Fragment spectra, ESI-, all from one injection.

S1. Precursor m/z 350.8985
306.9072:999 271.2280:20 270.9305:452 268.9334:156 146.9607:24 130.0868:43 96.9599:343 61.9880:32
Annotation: Mass differences fit CO2 to 306.9072. CE 40.

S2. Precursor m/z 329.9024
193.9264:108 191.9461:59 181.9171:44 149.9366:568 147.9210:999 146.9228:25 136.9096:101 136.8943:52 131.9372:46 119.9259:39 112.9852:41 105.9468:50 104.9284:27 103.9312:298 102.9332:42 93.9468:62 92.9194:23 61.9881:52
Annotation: Reads as inorganic or metal-containing ion. CE 30.

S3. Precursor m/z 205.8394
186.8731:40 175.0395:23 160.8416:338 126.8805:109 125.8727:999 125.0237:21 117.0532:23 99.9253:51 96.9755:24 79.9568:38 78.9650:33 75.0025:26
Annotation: Reads as inorganic or metal-containing ion. CE 50.

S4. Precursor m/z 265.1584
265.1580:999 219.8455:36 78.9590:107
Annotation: [M-H]- of C12H27O4P; a weak lead is Dodecyl dihydrogen phosphate, CCCCCCCCCCCCOP(=O)(O)O or something close to it. CE 10.
Structure candidates for C12H27O4P [M-H]-, most likely first: Dodecyl dihydrogen phosphate, CCCCCCCCCCCCOP(=O)(O)O: 0.53; Tributyl phosphate, CCCCOP(=O)(OCCCC)OCCCC: 0.10; 10-methylundecyl dihydrogen phosphate, CC(C)CCCCCCCCCOP(=O)(O)O: 0.04; something else: 0.33
Peak assignments: 78.9590 O3P-; 265.1580 C12H26O4P- (precursor)

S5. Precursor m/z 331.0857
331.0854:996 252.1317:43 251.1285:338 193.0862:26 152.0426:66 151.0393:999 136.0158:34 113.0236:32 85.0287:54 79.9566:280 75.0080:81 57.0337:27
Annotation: Ion C14H19O7S-, likely [M-H]- of C14H20O7S; structure open. CE 30.
Peak assignments: 75.0080 C2H3O3-; 85.0287 C4H5O2-; 151.0393 C8H7O3-; 251.1285 C14H19O4- (SO3 lost); 331.0854 C14H19O7S- (precursor)

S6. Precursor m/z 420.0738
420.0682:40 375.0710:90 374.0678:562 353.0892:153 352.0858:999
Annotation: Ranked ion formulas (unconfirmed): C20H14ClF3N3O2-, score 0.18. Mass differences fit CH2O2 to 374.0678. CE 10.

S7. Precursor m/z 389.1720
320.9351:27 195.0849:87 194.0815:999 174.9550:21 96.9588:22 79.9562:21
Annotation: Best ion formula, uncertain: C20H25N2O6-. CE 30.
Peak assignments: 194.0815 C10H12NO3-

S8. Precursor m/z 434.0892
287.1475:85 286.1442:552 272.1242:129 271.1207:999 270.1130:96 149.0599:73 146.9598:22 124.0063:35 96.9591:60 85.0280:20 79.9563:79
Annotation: Ion C18H21NNaO8S-, likely [M-H+HCOONa]- of C17H21NO6S; structure open. This ion alone may not settle the call. CE 50.
Peak assignments: 96.9591 HO4S-; 149.0599 C9H9O2-

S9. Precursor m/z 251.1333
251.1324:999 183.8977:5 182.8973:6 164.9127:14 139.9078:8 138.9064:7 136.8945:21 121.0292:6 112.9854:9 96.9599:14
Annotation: Ion C11H23O4S-, likely [M-H]- of C11H24O4S; structure open. CE 15.

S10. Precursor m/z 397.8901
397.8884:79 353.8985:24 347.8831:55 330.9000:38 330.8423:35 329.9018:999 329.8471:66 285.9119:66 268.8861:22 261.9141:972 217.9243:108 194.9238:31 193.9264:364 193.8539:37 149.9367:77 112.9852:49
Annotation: Reads as inorganic or metal-containing ion. CE 10.

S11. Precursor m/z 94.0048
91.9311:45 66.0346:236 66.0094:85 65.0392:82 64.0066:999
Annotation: Ion C3N3O-, likely [M-H]- of C3HN3O; structure open. CE 40.

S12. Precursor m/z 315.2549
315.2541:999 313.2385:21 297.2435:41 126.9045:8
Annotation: [M-H]- of C18H36O4; a weak lead is 9,10-Dihydroxystearic acid, CCCCCCCCC(O)C(O)CCCCCCCC(=O)O or something close to it. Likely class: Fatty Acyls. CE 25.
Structure candidates for C18H36O4 [M-H]-, most likely first: 10,18-dihydroxyoctadecanoic acid, O=C(O)CCCCCCCCC(O)CCCCCCCCO: 0.18; 9,18-dihydroxyoctadecanoic acid, O=C(O)CCCCCCCC(O)CCCCCCCCCO: 0.15; 12,18-dihydroxyoctadecanoate, O=C(O)CCCCCCCCCCC(O)CCCCCCO: 0.13; 9,10-Dihydroxystearic acid, CCCCCCCCC(O)C(O)CCCCCCCC(=O)O: 0.08; 9,12-dihydroxy stearic acid, CCCCCCC(O)CCC(O)CCCCCCCC(=O)O: 0.07; something else: 0.39
Peak assignments: 297.2435 C18H33O3- (H2O lost); 315.2541 C18H35O4- (precursor)

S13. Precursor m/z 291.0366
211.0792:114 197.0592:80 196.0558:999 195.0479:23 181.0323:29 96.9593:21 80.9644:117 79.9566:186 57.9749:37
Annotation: Ranked ion formulas (unconfirmed): C11H15O5S2-, score 0.25. Mass differences fit SO3 to 211.0792. CE 50.

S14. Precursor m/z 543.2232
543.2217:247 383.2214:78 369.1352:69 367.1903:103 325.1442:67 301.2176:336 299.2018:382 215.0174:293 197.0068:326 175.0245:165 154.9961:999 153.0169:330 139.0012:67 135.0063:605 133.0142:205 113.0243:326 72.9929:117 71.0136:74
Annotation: Mass differences fit C6H8O6 to 367.1903. Fragments with one fitting formula: 113.0243 C5H5O3-, 72.9929 C2HO3-, 71.0136 C3H3O2-. CE 30.

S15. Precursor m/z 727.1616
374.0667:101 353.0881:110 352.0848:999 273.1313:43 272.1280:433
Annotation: Ranked ion formulas (unconfirmed): C24H39O23S-, score 0.46. CE 30.

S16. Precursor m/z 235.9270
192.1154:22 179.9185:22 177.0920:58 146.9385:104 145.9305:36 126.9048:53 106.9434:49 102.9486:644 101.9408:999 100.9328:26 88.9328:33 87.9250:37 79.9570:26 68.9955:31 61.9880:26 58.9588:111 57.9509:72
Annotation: Reads as inorganic or metal-containing ion. CE 40.

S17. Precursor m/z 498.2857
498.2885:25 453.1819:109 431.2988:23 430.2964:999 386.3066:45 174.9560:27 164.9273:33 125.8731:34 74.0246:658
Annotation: Ion C27H41NNaO6-, likely [M-H+HCOONa]- of C26H41NO4; structure open. This ion alone may not settle the call. CE 40.
Peak assignments: 74.0246 C2H4NO2-; 498.2885 C27H41NNaO6- (precursor)

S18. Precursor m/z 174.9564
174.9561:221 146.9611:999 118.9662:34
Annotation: Reads as inorganic or metal-containing ion. CE 15.

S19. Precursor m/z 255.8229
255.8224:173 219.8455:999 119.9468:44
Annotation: Reads as inorganic or metal-containing ion. CE 15.

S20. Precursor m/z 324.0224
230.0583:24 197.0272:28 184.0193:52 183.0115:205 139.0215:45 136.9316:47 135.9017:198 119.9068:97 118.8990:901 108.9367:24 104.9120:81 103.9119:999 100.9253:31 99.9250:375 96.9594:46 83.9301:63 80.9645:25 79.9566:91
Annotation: Reads as inorganic or metal-containing ion. CE 50.

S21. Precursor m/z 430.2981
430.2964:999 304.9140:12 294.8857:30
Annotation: The ion is C26H40NO4-. A better scan would help confirm this. CE 15.

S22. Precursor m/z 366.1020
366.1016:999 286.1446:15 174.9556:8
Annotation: Ion C17H20NO6S-, likely [M-H]- of C17H21NO6S; structure open. A better scan would help confirm this. CE 10.
Structure candidates for C17H21NO6S [M-H]-, most likely first: COc1cc(C=CC=CC(=O)N2CCCCC2)ccc1OS(=O)(=O)O (in silico): 0.10; COc1ccc(C=CC=CC(=O)N2CCCCC2)cc1OS(=O)(=O)O (in silico): 0.03; something else: 0.87
Peak assignments: 286.1446 C17H20NO3- (SO3 lost); 366.1016 C17H20NO6S- (precursor)

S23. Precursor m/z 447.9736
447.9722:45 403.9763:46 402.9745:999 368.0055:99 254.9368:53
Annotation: Reads as inorganic or metal-containing ion. CE 25.

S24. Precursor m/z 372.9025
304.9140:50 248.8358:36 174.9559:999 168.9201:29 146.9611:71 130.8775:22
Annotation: Reads as inorganic or metal-containing ion. CE 30.

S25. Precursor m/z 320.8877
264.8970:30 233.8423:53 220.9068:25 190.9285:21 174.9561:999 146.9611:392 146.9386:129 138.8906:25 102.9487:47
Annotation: Reads as inorganic or metal-containing ion. CE 25.

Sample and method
Study organism: Homo sapiens
Project: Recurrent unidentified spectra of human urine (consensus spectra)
